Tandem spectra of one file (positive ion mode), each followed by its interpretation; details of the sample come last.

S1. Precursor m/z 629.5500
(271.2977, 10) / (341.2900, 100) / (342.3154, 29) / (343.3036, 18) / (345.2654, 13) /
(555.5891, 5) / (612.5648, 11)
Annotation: Best ion formula, uncertain: C41H73O4+. Much of the strong signal is not assigned to this ion. Retention 82.0 min.

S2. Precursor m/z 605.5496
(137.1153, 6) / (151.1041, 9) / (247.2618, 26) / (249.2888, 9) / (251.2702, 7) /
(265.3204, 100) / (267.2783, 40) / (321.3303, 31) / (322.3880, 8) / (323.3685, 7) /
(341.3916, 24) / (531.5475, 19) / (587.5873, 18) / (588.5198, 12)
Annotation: Best ion formula, uncertain: C39H73O4+. Much of the strong signal is not assigned to this ion. Retention 82.2 min.

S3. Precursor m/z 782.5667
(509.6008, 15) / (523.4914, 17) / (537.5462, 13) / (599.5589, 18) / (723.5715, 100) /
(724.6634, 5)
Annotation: Best ion formula, uncertain: C44H81NO8P+. Retention 82.1 min.
Fragment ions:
- 599.5589 = C37H75O5+
- 723.5715 = C43H80O6P+

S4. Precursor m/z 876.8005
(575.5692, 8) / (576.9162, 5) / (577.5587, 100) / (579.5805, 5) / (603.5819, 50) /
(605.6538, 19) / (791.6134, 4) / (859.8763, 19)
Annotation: Best ion formula, uncertain: C55H106NO6+. A better scan would help confirm this. Retention 82.5 min.

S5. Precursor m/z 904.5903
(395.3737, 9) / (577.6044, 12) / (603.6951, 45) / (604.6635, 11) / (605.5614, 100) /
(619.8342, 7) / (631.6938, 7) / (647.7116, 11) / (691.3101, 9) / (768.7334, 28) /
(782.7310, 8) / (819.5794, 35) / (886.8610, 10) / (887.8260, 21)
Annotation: A weak lead: PI 38:4, C47H83O13P, [M+NH4]+. Retention 81.8 min.

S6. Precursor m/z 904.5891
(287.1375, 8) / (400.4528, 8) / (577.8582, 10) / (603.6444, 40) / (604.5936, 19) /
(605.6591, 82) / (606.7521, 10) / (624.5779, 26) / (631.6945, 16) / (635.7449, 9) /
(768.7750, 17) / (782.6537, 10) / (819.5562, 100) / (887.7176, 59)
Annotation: Best ion formula, uncertain: C47H87NO13P+. Retention 82.9 min.

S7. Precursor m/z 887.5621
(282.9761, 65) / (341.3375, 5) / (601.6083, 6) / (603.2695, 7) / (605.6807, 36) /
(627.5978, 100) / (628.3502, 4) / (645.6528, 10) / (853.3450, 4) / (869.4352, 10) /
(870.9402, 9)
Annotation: Best ion formula, uncertain: C47H84O13P+. A better scan would help confirm this. Retention 82.6 min.

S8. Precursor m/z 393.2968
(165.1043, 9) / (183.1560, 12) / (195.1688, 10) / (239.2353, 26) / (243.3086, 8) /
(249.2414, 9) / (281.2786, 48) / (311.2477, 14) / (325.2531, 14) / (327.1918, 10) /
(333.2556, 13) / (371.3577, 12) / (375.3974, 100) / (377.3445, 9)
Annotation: Best ion formula, uncertain: C22H42NaO4+. A better scan would help confirm this. Retention 81.9 min.

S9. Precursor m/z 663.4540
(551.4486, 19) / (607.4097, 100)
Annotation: Ion formula C42H64O4P+; adduct and structure open. A better scan would help confirm this. Retention 82.5 min.

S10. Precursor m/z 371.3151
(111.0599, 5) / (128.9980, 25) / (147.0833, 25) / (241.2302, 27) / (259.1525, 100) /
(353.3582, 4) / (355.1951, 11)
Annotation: Ion formula C22H43O4+; adduct and structure open. A better scan would help confirm this. Much of the strong signal is not assigned to this ion. Retention 81.9 min.

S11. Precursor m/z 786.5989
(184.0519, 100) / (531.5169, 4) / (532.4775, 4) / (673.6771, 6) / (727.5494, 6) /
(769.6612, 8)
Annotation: Best ion formula, uncertain: C44H85NO8P+. Likely class: Glycerophospholipids. Retention 82.7 min.

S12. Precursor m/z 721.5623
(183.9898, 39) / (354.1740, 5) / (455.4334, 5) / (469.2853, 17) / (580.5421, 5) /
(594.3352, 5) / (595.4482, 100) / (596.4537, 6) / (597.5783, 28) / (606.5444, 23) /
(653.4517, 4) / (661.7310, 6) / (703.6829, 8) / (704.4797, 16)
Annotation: Best ion formula, uncertain: C42H78N2O5P+. A better scan would help confirm this. Retention 82.3 min.

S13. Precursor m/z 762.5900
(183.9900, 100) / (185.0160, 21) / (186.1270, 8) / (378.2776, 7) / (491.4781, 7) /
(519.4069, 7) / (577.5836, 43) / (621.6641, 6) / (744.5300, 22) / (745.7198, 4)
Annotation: Best ion formula, uncertain: C44H81N3O5P+. This ion alone may not settle the call. Retention 82.1 min.
Fragment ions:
- 183.9900 = C5H3N3O3P+
- 186.1270 = C13H16N+

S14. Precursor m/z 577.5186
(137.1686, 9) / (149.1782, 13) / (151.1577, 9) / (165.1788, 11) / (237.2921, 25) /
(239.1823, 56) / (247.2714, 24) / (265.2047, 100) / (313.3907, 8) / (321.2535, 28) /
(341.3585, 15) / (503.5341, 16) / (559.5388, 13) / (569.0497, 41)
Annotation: Ion formula C37H69O4+; adduct and structure open. A better scan would help confirm this. Much of the strong signal is not assigned to this ion. Retention 82.3 min.

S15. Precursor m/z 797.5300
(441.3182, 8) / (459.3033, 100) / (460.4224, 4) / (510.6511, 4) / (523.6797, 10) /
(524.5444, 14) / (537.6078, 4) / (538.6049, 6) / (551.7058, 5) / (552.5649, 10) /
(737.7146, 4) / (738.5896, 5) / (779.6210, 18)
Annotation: Best ion formula, uncertain: C42H79NaO10P+. A better scan would help confirm this. Retention 82.1 min.

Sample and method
Species: Homo sapiens
Mass spectrometer: LTQ Orbitrap Velos
Preparation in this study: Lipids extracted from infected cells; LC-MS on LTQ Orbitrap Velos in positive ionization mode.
Sample: method: lipidomics, positive ionization, LTQ Orbitrap Velos; strain: 2B4; time: 48 h post-infection; material: cells; dose: MOI 5; treatment: icSARS-CoV delta ORF6 mutant infection
Dataset: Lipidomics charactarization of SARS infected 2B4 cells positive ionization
Tags: proteomics
Repository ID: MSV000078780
